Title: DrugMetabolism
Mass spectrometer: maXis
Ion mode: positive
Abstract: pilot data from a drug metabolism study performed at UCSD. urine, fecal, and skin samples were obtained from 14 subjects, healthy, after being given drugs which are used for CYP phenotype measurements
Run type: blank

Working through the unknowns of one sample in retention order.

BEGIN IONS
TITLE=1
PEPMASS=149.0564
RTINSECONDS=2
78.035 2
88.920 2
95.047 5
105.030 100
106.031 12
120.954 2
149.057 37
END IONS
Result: Best ion formula, uncertain: C7H10NaO2+. A better scan would help confirm this.
Annotated peaks: 105.030 C5H6NaO+ loss of C2H4O | 149.057 C7H10NaO2+ precursor

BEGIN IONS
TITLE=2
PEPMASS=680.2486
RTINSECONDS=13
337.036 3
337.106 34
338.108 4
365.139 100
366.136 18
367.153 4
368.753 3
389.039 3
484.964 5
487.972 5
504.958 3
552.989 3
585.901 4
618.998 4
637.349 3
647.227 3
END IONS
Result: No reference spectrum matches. Candidate ion formulas, none certain: C39H38NO10+ 0.14.

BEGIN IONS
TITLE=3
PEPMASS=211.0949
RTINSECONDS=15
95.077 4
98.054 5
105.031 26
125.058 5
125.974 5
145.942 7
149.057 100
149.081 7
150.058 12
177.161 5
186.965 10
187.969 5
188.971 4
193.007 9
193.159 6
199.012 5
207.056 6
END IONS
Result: Composition C11H15O4+; not identified further. A better scan would help confirm this. Much of the strong signal is not assigned to this ion.

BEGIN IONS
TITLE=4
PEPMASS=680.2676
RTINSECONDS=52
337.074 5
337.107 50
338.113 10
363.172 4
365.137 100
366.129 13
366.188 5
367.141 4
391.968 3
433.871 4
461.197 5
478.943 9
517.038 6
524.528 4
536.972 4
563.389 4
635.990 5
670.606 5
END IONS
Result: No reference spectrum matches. Candidate ion formulas, none certain: C29H47NO15P+ 0.14.

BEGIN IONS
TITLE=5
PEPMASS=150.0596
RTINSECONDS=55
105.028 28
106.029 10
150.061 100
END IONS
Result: Best ion formula, uncertain: C7H10NaO2+. The selected precursor is its M+1 isotope peak.

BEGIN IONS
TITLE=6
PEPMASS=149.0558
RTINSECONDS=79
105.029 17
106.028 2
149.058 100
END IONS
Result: Best ion formula, uncertain: C7H10NaO2+. A better scan would help confirm this.

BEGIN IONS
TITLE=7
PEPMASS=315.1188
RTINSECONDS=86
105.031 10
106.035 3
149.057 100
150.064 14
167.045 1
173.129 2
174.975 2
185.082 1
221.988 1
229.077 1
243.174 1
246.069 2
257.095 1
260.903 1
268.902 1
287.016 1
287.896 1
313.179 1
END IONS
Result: Best ion formula, uncertain: C18H19O5+. A better scan would help confirm this. Much of the strong signal is not assigned to this ion.

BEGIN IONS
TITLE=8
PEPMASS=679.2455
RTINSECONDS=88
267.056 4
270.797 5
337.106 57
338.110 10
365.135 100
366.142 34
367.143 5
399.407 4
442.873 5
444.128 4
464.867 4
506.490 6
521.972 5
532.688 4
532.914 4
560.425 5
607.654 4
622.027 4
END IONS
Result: Best ion formula, uncertain: C35H35N8O5S+. A better scan would help confirm this.
Structure candidates for C35H34N8O5S [M+H]+, most likely first: [C-]#[N+]C(=Cc1cc2c(s1)-c1ccc(N(C)CCOC(=O)NCc3ccc(COc4nc(N)nc5nc[nH]c45)cc3)cc1C2(C)C)C(=O)OC 0.10 | COC(=O)C(C#N)=Cc1cc2c(s1)-c1ccc(N(C)CCOC(=O)NCc3ccc(COc4nc(N)nc5nc[nH]c45)cc3)cc1C2(C)C 0.04 | other 0.86

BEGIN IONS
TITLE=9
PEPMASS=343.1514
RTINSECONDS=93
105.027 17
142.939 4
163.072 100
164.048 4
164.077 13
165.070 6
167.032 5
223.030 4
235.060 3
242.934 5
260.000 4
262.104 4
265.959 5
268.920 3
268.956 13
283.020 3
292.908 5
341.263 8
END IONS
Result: Composition C20H23O5+; not identified further. A better scan would help confirm this. Much of the strong signal is not assigned to this ion.

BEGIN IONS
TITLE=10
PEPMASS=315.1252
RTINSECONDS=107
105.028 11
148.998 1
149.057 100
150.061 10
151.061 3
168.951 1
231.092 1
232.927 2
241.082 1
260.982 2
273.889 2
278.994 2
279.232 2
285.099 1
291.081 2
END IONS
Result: Best ion formula, uncertain: C18H19O5+. A better scan would help confirm this. Much of the strong signal is not assigned to this ion.

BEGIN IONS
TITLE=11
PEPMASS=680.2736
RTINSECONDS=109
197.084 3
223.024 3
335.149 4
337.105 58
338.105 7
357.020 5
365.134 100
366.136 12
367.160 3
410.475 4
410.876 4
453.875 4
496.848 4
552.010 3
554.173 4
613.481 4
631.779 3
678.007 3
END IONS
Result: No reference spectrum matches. Candidate ion formulas, none certain: C29H46NO17+ 0.09.

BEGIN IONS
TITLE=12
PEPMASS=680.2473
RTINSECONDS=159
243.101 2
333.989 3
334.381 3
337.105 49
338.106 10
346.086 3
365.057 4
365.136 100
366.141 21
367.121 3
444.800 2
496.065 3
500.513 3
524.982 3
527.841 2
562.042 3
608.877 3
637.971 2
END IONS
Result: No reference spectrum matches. Candidate ion formulas, none certain: C39H38NO10+ 0.22.

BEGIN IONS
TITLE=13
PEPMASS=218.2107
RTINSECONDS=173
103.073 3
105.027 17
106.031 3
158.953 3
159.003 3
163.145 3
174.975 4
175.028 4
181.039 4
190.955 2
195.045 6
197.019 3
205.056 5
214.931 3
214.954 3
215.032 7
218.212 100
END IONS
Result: Best ion formula, uncertain: C12H28NO2+. A better scan would help confirm this.

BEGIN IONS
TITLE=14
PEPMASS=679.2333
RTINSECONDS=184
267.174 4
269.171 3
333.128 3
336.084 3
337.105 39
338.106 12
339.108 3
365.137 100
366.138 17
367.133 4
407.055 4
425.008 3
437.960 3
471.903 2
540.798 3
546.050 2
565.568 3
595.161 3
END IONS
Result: Best ion formula, uncertain: C34H40NaO13+. This ion alone may not settle the call.
Annotated peaks: 407.055 C16H16NaO11+

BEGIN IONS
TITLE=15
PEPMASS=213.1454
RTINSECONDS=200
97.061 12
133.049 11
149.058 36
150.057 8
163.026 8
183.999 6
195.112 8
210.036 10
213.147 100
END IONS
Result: Best ion formula, uncertain: C10H22NaO3+. This ion alone may not settle the call.
